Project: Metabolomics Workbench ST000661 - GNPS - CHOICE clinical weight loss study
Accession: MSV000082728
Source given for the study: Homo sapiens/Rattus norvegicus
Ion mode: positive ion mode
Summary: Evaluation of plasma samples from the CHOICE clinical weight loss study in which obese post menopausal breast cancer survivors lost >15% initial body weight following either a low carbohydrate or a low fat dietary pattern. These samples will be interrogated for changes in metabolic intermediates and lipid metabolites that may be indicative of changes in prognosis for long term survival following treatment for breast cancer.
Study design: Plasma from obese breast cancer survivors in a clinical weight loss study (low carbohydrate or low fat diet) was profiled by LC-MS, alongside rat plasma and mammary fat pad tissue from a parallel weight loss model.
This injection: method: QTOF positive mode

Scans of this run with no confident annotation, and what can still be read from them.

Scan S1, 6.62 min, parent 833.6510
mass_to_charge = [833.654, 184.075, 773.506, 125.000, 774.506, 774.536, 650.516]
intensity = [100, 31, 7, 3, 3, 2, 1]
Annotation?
Tentatively the lipid SM 44:6;O2 (C49H89N2O6P, [M+H]+). (p = 0.58).
Peak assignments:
833.654 precursor
184.075 C12H10NO+
125.000 C2H6O4P+

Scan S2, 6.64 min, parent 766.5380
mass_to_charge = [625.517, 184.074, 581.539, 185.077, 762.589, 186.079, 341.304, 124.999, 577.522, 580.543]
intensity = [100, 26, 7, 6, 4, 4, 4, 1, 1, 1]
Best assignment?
Composition C43H77NO8P+; not identified further.

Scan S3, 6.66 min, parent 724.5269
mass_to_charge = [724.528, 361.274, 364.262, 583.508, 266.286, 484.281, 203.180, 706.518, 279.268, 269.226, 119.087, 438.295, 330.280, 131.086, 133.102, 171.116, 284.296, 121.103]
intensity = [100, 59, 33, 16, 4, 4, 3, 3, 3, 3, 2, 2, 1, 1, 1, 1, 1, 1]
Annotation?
Tentatively the lipid PE O-36:5 (C41H74NO7P, [M+H]+). (p = 0.59).
Peak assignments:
724.528 precursor
706.518 C41H73NO6P+ (H2O lost)
583.508 C39H67O3+
484.281 C25H43NO6P+
361.274 C23H37O3+
279.268 C19H35O+
269.226 C20H29+
266.286 C18H36N+
203.180 C15H23+

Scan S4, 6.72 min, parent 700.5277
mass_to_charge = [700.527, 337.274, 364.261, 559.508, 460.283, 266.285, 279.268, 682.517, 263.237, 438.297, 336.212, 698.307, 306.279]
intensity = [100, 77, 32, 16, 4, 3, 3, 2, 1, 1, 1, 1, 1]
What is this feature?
Tentatively the lipid PE O-34:3 (C39H74NO7P, [M+H]+). (p = 0.58).
Peak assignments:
700.527 precursor
559.508 C37H67O3+
460.283 C23H43NO6P+
364.261 C18H39NO4P+
337.274 C21H37O3+
266.285 C18H36N+

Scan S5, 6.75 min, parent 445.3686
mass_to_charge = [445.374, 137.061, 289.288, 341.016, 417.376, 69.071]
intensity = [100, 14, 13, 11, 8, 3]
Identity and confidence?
Mass differences fit CO to 417.376. Small ions: 69.071 C5H9+. No confident formula. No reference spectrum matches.

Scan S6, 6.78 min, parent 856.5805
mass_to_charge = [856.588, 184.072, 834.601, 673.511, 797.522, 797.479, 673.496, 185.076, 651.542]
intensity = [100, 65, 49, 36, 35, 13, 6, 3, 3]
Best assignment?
Composition C48H84NNaO8P+; not identified further. This scan alone may not settle the call. (p = 0.93).
Peak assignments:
856.588 precursor
184.072 C10H11NNaO+

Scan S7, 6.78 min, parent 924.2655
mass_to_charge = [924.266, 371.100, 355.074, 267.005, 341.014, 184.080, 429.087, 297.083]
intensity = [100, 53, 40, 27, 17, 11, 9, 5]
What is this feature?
Reads as siloxane background ion. (p = 0.95)

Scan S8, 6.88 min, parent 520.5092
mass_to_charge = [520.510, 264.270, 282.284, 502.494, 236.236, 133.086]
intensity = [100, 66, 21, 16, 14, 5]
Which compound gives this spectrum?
Composition C34H66NO2+; not identified further. This scan alone may not settle the call. (p = 0.98).
Peak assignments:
520.510 precursor
264.270 C18H34N+

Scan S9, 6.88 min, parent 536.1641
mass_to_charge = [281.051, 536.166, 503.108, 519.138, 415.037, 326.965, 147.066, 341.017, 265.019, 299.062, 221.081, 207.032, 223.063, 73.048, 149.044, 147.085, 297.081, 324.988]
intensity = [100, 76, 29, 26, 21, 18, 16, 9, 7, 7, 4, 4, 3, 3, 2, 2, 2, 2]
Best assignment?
Reads as siloxane background ion. (p = 0.95)

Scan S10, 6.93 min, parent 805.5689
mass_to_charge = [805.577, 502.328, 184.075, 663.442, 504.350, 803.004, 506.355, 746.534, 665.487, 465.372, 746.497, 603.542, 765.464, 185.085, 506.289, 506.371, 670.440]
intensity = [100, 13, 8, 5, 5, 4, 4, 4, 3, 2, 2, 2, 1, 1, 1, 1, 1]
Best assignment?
Best ion formula, uncertain: C42H82N2O10P+. (p = 0.56).
Peak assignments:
805.577 precursor
746.534 C40H77NO9P+ (C2H5NO lost)
746.497 C39H73NO10P+ (C3H9N lost)
506.289 C24H45NO8P+
502.328 C26H49NO6P+
184.075 C12H10NO+

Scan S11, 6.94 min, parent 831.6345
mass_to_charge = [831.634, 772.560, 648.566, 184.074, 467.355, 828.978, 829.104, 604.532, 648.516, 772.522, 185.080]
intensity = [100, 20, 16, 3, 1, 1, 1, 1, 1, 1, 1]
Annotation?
Ion C47H89N2NaO6P+, likely [M+Na]+ of C47H89N2O6P; structure open. (p = 0.89).
Peak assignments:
831.634 precursor
772.560 C44H80NNaO6P+ (C3H9N lost)

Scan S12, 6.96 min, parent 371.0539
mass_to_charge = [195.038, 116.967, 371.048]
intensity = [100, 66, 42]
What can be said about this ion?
Reads as metal adduct ion. This scan alone may not settle the call. (p = 0.76)

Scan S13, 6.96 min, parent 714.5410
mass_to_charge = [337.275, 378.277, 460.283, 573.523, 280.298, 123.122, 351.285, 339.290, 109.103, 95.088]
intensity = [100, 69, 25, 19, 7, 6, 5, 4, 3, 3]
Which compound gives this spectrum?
Best ion formula, uncertain: C40H77NO7P+.
Peak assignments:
573.523 C38H69O3+
460.283 C23H43NO6P+
378.277 C19H41NO4P+
337.275 C21H37O3+
280.298 C19H38N+

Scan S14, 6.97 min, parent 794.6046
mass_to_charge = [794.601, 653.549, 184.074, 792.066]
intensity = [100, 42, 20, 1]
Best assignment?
Ion C46H85NO7P+, likely [M+H]+ of C46H84NO7P; structure open. Likely class: Glycerophospholipids. (p = 0.82).
Peak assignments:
794.601 precursor
184.074 C5H15NO4P+

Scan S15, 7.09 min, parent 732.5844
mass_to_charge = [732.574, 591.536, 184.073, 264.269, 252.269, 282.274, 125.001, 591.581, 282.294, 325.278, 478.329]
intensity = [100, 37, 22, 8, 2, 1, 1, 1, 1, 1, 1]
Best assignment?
Likely the lipid PC O-33:1 (C41H82NO7P, [M+H]+). (p = 0.82).
Peak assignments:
591.536 C38H71O4+
264.269 C18H34N+
252.269 C17H34N+
184.073 C5H15NO4P+

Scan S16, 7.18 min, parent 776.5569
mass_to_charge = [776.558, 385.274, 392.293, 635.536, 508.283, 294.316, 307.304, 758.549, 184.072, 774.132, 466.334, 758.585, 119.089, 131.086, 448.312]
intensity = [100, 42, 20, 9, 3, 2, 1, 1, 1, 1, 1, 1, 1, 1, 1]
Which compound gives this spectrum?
Tentatively the lipid PE O-40:7 (C45H78NO7P, [M+H]+). (p = 0.51).
Peak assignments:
776.558 precursor
508.283 C27H43NO6P+
294.316 C20H40N+

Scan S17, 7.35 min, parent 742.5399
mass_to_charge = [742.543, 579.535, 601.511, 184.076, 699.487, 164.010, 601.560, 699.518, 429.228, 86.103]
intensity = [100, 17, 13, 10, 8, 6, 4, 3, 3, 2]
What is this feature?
Tentatively the lipid PE 34:0 (C39H78NO8P, [M+Na]+). (p = 0.63).
Peak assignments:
742.543 precursor
184.076 C12H10NO+

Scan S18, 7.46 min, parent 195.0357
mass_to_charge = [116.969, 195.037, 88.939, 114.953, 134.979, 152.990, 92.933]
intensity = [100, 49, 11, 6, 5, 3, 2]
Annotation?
Reads as inorganic or metal-containing ion. (p = 0.80)

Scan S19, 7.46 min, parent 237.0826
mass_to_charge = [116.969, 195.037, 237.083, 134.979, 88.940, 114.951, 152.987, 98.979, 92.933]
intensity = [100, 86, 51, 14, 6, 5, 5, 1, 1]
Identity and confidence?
Reads as calcium adduct ion (CaC8H21O3S+). (p = 0.93)

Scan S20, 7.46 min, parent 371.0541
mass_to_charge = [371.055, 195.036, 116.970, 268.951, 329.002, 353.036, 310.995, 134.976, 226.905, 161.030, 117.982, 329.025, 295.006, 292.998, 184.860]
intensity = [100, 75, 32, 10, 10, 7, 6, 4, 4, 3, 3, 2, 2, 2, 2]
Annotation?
Reads as metal adduct ion. (p = 0.78)

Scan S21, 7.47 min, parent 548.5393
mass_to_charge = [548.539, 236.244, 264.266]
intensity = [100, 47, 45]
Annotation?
Composition C36H70NO2+; not identified further. This scan alone may not settle the call.

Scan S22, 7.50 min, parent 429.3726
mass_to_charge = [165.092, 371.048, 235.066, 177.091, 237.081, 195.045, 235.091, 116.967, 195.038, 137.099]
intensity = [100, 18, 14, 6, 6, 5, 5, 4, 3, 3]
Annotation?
Ion C29H49O2+, likely [M+H]+ of C29H48O2; structure open. (p = 0.77).
Peak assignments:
177.091 C11H13O2+
165.092 C10H13O2+
Possible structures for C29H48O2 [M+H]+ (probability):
Cc1c(C)c2c(c(C)c1O)CCC(C)(C=CCC(C)CCCC(C)CCCC(C)C)O2 0.25
C=C(C)C(CCC(C)CCCC(C)C)CCC1(C)CCc2c(C)c(O)c(C)c(C)c2O1 0.03
none of these 0.72

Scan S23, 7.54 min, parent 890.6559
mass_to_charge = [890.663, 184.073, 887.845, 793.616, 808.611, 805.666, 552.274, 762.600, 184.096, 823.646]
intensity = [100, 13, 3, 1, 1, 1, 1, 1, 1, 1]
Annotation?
Best ion formula, uncertain: C52H93NO8P+. This scan alone may not settle the call. (p = 0.74).
Peak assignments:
890.663 precursor
793.616 C47H86O7P+ (C5H7NO lost)
552.274 C28H43NO8P+
184.096 C9H14NO3+
184.073 C5H15NO4P+

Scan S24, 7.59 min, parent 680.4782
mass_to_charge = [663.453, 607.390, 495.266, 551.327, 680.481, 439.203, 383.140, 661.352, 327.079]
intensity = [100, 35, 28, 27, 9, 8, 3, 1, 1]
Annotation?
Likely Tris(2,4-di-tert-butylphenyl)phosphate, CC(C)(C)c1ccc(OP(=O)(Oc2ccc(C(C)(C)C)cc2C(C)(C)C)Oc2ccc(C(C)(C)C)cc2C(C)(C)C)c(C(C)(C)C)c1 (C42H63O4P, [M+NH4]+). (p = 0.73).
Peak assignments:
680.481 precursor
663.453 C42H64O4P+ (NH3 lost)
607.390 C38H56O4P+ (C4H11N lost)
551.327 C34H48O4P+
495.266 C30H40O4P+
439.203 C26H32O4P+
Possible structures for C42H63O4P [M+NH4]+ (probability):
Tris(2,4-di-tert-butylphenyl)phosphate, CC(C)(C)c1ccc(OP(=O)(Oc2ccc(C(C)(C)C)cc2C(C)(C)C)Oc2ccc(C(C)(C)C)cc2C(C)(C)C)c(C(C)(C)C)c1 0.73
tris(3,5-ditert-butylphenyl) phosphate, CC(C)(C)c1cc(OP(=O)(Oc2cc(C(C)(C)C)cc(C(C)(C)C)c2)Oc2cc(C(C)(C)C)cc(C(C)(C)C)c2)cc(C(C)(C)C)c1 0.04
none of these 0.23

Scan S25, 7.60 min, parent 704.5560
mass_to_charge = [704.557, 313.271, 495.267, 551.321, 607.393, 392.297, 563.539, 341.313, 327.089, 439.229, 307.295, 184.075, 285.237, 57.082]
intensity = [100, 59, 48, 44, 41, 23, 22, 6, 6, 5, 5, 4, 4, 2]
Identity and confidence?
Composition C39H79NO7P+; not identified further. This scan alone may not settle the call.
